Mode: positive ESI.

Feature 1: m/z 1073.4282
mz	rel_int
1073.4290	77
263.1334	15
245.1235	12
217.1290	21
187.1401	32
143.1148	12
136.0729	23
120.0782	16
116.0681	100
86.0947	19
Low-mass fragments fit 116.0681 C5H10NO2+, 86.0947 C5H12N+. Retention 270 s.

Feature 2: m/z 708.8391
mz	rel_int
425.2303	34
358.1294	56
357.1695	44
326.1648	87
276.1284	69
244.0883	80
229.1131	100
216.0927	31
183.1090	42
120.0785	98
Unknown. Retention 277 s.

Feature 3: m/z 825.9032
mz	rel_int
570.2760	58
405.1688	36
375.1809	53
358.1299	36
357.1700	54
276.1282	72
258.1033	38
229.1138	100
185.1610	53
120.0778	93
No confident match or formula. Retention 287 s.

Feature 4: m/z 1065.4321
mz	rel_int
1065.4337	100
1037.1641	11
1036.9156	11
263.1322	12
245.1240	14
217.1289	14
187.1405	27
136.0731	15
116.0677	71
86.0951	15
Low-mass fragments fit 86.0951 C5H12N+. Retention 269 s.

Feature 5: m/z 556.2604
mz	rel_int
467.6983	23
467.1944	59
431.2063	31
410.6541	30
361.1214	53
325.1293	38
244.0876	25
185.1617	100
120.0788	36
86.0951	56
Low-mass fragments fit 86.0951 C5H12N+. Retention 287 s.

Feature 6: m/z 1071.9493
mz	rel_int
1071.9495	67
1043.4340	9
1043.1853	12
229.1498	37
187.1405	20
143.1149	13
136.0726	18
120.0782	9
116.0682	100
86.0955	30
Low-mass fragments fit 116.0682 C5H10NO2+, 86.0955 C5H12N+. Retention 285 s.

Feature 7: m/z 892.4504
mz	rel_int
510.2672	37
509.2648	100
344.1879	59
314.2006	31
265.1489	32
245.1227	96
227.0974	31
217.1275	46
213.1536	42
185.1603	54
No annotation. Retention 270 s.

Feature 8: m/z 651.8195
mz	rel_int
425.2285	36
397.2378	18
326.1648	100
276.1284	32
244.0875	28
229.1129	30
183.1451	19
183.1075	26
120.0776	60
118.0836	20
Low-mass fragments fit 118.0836 C5H12NO2+. Retention 280 s.

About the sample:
Organism: Solanum tuberosum
Mass spectrometer: maXis
Preparation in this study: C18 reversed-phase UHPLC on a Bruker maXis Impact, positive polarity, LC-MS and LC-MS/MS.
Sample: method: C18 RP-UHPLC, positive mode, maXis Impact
Title: Food potato 2018
